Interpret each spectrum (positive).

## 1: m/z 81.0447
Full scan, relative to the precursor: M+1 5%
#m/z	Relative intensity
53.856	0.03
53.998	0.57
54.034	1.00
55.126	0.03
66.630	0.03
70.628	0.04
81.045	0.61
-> Likely formula C4H4N2 ([M+H]+, ion C4H5N2+). tR 0.0 min. CE 53.
Candidates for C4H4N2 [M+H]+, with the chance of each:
  0.15 Pyrimidine, c1cncnc1
  0.07 Pyridazine, c1ccnnc1
  0.07 Pyrazine, c1cnccn1
  0.71 not listed
Annotated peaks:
  54.034: C3H4N+ (loss of HCN)
  81.045: precursor

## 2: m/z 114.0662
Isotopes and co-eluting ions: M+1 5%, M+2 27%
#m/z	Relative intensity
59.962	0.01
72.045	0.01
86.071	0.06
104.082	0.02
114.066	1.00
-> Likely Creatinine, CN1CC(=O)NC1=N (C4H7N3O, [M+H]+). tR 0.0 min. CE 53.
Candidates, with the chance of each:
  0.71 Creatinine, CN1CC(=O)NC1=N as [M+H]+
  0.05 Creatine, CN(CC(=O)O)C(=N)N as [M+H-H2O]+
  0.24 not listed
Annotated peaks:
  72.045: C3H6NO+ (loss of CH2N2)
  86.071: C3H8N3+ (loss of CO)
  114.066: precursor

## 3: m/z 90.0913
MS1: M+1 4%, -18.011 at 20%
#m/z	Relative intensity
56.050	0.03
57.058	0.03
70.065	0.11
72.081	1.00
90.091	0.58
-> Likely Dimethylethanolamine, CN(C)CCO (C4H11NO, [M+H]+). tR 0.0 min. CE 53.
Candidates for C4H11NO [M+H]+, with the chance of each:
  0.77 Dimethylethanolamine, CN(C)CCO
  0.23 not listed
Annotated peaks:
  72.081: C4H10N+ (loss of H2O)
  90.091: precursor

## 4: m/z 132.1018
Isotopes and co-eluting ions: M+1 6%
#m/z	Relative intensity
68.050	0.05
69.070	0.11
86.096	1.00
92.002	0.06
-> Likely formula C6H13NO2 ([M+H]+, ion C6H14NO2+). Class: Carboxylic acids and derivatives. tR 0.0 min. CE 53.
Candidates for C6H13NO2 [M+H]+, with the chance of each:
  0.27 Leucine, CC(C)CC(N)C(=O)O
  0.04 Isoleucine, CCC(C)C(N)C(=O)O
  0.69 not listed
Annotated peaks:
  68.050: C4H6N+ (loss of C2H8O2)
  69.070: C5H9+ (loss of CH5NO2)
  86.096: C5H12N+ (loss of CH2O2)

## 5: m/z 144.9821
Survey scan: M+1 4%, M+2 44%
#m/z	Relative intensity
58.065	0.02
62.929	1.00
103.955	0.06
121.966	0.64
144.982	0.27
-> Likely inorganic or metal-containing ion. tR 0.0 min. CE 53.

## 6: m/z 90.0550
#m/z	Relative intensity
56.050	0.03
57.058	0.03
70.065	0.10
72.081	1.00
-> The ion is C3H8NO2+. Much of the strong signal is not assigned to this ion. The spectrum may be mixed. tR 0.0 min. CE 53.

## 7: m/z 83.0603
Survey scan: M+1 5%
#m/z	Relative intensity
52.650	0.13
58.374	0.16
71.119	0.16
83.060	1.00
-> The ion is C4H7N2+. This scan alone may not settle the call. tR 0.1 min. CE 53.

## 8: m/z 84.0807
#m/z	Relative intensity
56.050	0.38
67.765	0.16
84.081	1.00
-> The ion is C5H10N+. This scan alone may not settle the call. The spectrum may be mixed. tR 0.1 min. CE 53.
Candidates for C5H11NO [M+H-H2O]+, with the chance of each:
  0.14 N-Butylformamide, CCCCNC=O
  0.03 Pentanamide, CCCCC(N)=O
  0.83 not listed
Annotated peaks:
  56.050: C3H6N+ (loss of C2H4)
  84.081: precursor

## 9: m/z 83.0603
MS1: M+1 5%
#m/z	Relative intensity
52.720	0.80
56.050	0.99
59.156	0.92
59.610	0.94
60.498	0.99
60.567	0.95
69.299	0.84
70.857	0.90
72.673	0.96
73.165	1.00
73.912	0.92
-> The ion is C4H7N2+. This scan alone may not settle the call. Much of the strong signal is not assigned to this ion. tR 0.1 min. CE 53.

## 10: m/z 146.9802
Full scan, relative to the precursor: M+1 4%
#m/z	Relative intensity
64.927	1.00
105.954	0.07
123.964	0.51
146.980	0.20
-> Likely inorganic or metal-containing ion. tR 0.1 min. CE 53.

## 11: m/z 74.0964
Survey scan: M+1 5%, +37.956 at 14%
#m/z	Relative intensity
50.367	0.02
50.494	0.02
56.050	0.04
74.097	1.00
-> The ion is C4H12N+. This scan alone may not settle the call. tR 0.1 min. CE 53.

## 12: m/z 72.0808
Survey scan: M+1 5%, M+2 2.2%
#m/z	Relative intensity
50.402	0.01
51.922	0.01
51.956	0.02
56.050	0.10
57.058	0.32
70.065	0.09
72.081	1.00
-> The ion is C4H10N+. Possibly formed in the source. tR 0.1 min. CE 53.
Annotated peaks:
  56.050: C3H6N+ (loss of CH4)
  72.081: precursor

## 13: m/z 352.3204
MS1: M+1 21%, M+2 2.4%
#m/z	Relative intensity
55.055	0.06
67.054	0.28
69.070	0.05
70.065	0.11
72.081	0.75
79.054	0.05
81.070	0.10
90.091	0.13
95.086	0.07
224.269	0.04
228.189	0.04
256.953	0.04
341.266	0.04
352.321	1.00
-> Tentatively 2-(dimethylamino)ethyl (9Z,12Z)-octadeca-9,12-dienoate, CCCCCC=CCC=CCCCCCCCC(=O)OCCN(C)C or a related isomer (C22H41NO2, [M+H]+). Class: Fatty Acyls. tR 0.1 min. CE 53.
Candidates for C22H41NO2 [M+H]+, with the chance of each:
  0.55 2-(dimethylamino)ethyl (9Z,12Z)-octadeca-9,12-dienoate, CCCCCC=CCC=CCCCCCCCC(=O)OCCN(C)C
  0.05 N-(1-hydroxybutan-2-yl)octadeca-9,12-dienamide, CCCCCC=CCC=CCCCCCCCC(=O)NC(CC)CO
  0.40 not listed
Annotated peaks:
  55.055: C4H7+
  67.054: C5H7+
  69.070: C5H9+
  70.065: C4H8N+
  72.081: C4H10N+
  79.054: C6H7+
  81.070: C6H9+
  90.091: C4H12NO+
  95.086: C7H11+
  352.321: precursor

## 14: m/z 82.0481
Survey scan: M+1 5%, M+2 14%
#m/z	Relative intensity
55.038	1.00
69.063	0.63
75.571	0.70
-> The ion is C4H5N2+. The selected precursor is its M+1 isotope peak. tR 0.1 min. CE 53.

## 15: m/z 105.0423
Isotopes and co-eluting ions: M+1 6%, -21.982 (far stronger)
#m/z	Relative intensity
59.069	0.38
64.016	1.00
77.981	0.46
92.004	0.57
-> Tentative composition C4H6N2Na+. Much of the strong signal is not assigned to this ion. tR 0.1 min. CE 53.

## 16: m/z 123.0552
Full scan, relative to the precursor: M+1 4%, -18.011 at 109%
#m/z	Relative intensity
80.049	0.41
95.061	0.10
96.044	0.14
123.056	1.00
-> Likely Nicotinamide, NC(=O)c1cccnc1 (C6H6N2O, [M+H]+). Class: Pyridines and derivatives. tR 0.1 min. CE 53.
Candidates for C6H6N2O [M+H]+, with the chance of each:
  0.89 Nicotinamide, NC(=O)c1cccnc1
  0.04 Isonicotinamide, NC(=O)c1ccncc1
  0.07 not listed
Annotated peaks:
  80.049: C5H6N+ (loss of HNCO)
  95.061: C5H7N2+ (loss of CO)
  96.044: C5H6NO+ (loss of HCN)
  123.056: precursor

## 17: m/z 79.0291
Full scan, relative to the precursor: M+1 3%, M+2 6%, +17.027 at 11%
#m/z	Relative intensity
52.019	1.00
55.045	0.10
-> Likely formula C4H2N2 ([M+H]+, ion C4H3N2+). This scan alone may not settle the call. tR 0.2 min. CE 53.
Annotated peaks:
  52.019: C3H2N+ (loss of HCN)

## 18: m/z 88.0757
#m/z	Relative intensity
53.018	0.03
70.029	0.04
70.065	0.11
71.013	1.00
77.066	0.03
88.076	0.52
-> Likely formula C4H9NO ([M+H]+, ion C4H10NO+). Much of the strong signal is not assigned to this ion. The spectrum may be mixed. tR 0.2 min. CE 53.

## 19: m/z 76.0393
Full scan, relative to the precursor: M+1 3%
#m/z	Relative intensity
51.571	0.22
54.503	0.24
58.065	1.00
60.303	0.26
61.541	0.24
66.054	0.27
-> The ion is C2H6NO2+. This scan alone may not settle the call. Much of the strong signal is not assigned to this ion. tR 0.2 min. CE 53.

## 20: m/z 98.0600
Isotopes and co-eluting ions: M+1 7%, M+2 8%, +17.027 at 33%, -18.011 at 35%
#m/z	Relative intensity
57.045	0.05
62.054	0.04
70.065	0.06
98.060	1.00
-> The ion is C5H8NO+. tR 0.2 min. CE 53.

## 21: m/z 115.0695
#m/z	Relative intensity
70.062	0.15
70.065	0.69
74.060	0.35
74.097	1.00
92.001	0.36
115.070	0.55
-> The ion is C4H8N3O+. The selected precursor is its M+1 isotope peak. tR 0.2 min. CE 53.

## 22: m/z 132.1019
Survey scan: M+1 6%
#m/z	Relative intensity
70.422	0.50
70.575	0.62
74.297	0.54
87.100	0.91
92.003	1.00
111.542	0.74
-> The ion is C6H14NO2+. This scan alone may not settle the call. Much of the strong signal is not assigned to this ion. tR 0.2 min. CE 53.

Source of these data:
Organism or sample type: Mus musculus
Instrument: Thermo Q Exactive Orbitrap
Study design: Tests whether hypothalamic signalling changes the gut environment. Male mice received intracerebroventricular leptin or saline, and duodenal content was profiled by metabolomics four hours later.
Material: duodenum intestinal content
Time: 4 h after injection
Treatment: vehicle (saline)
Sample metadata: sample source: Intestinal content; treatment group: Vehicle
Title: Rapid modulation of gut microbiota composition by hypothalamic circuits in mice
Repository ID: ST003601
